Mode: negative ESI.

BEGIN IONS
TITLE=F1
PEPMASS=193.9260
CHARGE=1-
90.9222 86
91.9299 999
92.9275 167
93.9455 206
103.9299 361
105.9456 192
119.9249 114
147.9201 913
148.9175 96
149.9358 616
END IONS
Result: Reads as inorganic or metal-containing ion. RT 495 s. CE 21.5.

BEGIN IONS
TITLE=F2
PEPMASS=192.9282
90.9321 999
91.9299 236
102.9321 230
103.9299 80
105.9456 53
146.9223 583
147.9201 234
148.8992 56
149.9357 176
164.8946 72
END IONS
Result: Reads as inorganic or metal-containing ion. RT 495 s. CE 21.5.

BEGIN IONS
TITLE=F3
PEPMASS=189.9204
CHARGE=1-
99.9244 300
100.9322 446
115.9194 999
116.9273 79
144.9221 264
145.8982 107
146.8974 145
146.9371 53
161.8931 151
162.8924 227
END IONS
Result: Reads as inorganic or metal-containing ion. RT 495 s. CE 21.5.

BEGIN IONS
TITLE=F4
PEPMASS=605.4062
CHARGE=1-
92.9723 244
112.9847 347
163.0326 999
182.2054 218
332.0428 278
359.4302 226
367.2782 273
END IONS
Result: Tentative composition C35H57O8-. This scan alone may not settle the call. Some main peaks are unassigned, so the spectrum may be mixed. RT 495 s. CE 21.5.

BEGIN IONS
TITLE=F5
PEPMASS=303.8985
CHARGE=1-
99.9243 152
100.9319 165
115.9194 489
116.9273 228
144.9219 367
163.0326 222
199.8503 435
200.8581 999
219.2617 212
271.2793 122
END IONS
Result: Reads as inorganic or metal-containing ion. RT 495 s. CE 21.5.

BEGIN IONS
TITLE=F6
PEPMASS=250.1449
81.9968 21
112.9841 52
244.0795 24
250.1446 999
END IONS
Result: Reads as inorganic or metal-containing ion. This scan alone may not settle the call. RT 496 s. CE 21.5.

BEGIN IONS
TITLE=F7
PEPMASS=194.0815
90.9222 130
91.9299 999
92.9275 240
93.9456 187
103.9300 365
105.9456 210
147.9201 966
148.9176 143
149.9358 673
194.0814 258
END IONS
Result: Reads as inorganic or metal-containing ion. The spectrum may be mixed. RT 496 s. CE 21.5.

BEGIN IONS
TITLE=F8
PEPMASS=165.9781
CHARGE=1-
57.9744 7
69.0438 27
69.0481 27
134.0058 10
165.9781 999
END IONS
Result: Reads as inorganic or metal-containing ion. This scan alone may not settle the call. RT 496 s. CE 21.5.

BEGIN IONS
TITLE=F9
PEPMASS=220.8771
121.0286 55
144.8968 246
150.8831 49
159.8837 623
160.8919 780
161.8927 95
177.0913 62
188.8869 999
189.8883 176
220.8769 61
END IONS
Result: Reads as inorganic or metal-containing ion. RT 497 s. CE 21.5.

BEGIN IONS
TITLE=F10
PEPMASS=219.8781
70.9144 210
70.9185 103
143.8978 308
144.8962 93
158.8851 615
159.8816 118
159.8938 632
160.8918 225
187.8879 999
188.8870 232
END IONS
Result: Reads as inorganic or metal-containing ion. RT 497 s. CE 21.5.

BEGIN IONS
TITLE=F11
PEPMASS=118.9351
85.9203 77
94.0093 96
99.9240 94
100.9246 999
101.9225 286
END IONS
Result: Reads as inorganic or metal-containing ion. This scan alone may not settle the call. The spectrum may be mixed. RT 497 s. CE 21.5.

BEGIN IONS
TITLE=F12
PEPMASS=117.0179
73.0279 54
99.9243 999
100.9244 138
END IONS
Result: Reads as inorganic or metal-containing ion. The spectrum may be mixed. RT 497 s. CE 21.5.

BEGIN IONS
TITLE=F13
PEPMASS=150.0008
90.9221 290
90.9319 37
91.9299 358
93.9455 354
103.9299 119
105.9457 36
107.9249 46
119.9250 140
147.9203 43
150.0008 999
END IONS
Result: Reads as inorganic or metal-containing ion. The spectrum may be mixed. RT 498 s. CE 21.5.

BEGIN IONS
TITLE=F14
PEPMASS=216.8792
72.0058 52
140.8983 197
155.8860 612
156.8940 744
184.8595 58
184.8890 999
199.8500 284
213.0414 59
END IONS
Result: Reads as inorganic or metal-containing ion. RT 498 s. CE 21.5.

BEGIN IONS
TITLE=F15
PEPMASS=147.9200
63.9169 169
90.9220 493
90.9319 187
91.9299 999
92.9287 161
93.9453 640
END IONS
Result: Reads as inorganic or metal-containing ion. RT 498 s. CE 21.5.

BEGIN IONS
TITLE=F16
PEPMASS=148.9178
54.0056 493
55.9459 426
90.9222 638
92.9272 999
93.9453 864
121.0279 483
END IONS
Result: Reads as inorganic or metal-containing ion. RT 499 s. CE 21.5.

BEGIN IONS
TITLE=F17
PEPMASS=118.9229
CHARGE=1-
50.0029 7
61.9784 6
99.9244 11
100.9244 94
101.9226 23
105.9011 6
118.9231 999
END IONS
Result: Reads as inorganic or metal-containing ion. The spectrum may be mixed. RT 499 s. CE 21.5.

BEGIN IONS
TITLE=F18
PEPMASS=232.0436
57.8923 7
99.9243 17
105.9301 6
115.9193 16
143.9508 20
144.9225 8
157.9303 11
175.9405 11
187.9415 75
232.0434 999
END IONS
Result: Reads as inorganic or metal-containing ion. RT 499 s. CE 21.5.

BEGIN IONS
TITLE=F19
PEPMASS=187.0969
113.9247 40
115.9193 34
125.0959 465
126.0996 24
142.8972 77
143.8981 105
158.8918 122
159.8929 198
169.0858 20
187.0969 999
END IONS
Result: Reads as inorganic or metal-containing ion. This scan alone may not settle the call. RT 499 s. CE 21.5.

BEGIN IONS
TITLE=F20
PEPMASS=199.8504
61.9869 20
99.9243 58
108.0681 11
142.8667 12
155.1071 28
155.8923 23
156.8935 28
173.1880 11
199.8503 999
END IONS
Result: Reads as inorganic or metal-containing ion. RT 500 s. CE 21.5.

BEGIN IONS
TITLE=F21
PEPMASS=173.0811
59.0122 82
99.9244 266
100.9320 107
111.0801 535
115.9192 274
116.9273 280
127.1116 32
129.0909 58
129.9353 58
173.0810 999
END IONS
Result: Reads as inorganic or metal-containing ion. RT 500 s. CE 21.5.

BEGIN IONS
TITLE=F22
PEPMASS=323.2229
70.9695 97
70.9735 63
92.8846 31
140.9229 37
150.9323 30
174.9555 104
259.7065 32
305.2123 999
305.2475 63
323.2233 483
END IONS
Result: The ion is C19H31O4-. This scan alone may not settle the call. RT 500 s. CE 21.5.
Fragment ions: 305.2123 C19H29O3- loss of H2O | 323.2233 C19H31O4- precursor

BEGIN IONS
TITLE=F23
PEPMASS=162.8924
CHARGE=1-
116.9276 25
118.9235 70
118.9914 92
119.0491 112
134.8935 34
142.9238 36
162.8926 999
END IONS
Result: Reads as inorganic or metal-containing ion. The spectrum may be mixed. RT 500 s. CE 21.5.

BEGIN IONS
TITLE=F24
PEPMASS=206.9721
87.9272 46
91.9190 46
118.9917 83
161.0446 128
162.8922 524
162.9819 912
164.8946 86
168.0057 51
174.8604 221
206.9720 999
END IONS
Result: Reads as inorganic or metal-containing ion. The spectrum may be mixed. RT 500 s. CE 21.5.

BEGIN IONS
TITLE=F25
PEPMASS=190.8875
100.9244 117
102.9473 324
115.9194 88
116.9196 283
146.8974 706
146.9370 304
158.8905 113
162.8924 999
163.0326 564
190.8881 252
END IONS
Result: Reads as inorganic or metal-containing ion. The spectrum may be mixed. RT 500 s. CE 21.5.

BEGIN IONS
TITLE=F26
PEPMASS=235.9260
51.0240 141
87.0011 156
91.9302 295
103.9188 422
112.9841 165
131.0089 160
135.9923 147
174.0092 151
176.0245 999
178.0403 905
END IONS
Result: Reads as inorganic or metal-containing ion. This scan alone may not settle the call. RT 500 s. CE 21.5.

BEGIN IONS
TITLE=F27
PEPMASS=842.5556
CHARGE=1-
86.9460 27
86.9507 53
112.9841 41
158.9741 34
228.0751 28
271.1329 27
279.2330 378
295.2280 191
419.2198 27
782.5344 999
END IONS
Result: C45H81NO11P-; most likely C44H80NO9P as [M+HCOO]-. No structure assigned. Likely class: Glycerophospholipids. RT 500 s. CE 21.5.
Fragment ions: 279.2330 C18H31O2- | 295.2280 C18H31O3- | 782.5344 C43H77NO9P- loss of C2H4O2

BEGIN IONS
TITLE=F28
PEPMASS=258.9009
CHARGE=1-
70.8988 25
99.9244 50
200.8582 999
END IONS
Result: Reads as inorganic or metal-containing ion. This scan alone may not settle the call. RT 501 s. CE 21.5.

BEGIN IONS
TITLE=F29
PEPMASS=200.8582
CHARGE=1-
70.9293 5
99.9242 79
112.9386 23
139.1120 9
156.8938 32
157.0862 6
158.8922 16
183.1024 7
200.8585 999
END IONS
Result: Reads as inorganic or metal-containing ion. RT 501 s. CE 21.5.

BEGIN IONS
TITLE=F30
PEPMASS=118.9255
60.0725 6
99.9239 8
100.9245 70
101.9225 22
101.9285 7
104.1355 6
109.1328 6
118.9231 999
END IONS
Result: Reads as inorganic or metal-containing ion. RT 501 s. CE 21.5.

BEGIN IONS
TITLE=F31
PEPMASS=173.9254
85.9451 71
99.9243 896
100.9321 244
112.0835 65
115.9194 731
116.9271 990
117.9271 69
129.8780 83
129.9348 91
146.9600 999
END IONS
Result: Reads as inorganic or metal-containing ion. RT 501 s. CE 21.5.

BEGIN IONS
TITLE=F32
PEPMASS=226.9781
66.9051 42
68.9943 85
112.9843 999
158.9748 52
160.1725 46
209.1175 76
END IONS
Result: Reads as inorganic or metal-containing ion. This scan alone may not settle the call. RT 501 s. CE 21.5.

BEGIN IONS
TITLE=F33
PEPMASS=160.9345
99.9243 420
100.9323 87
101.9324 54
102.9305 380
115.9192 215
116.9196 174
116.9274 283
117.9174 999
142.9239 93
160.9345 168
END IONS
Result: Reads as inorganic or metal-containing ion. The spectrum may be mixed. RT 502 s. CE 21.5.

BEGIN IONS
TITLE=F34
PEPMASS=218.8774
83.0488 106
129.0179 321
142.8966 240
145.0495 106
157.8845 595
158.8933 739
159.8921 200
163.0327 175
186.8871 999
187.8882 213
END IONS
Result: Reads as inorganic or metal-containing ion. The spectrum may be mixed. RT 502 s. CE 21.5.

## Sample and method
Organism: Solanum lycopersicum
Instrument: Thermo Q Exactive Plus Orbitrap
Strain: Moneymaker
Method: C30 reversed phase, negative mode
Extract: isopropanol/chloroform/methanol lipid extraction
Material: roots
Treatment: control (no waterlogging)
This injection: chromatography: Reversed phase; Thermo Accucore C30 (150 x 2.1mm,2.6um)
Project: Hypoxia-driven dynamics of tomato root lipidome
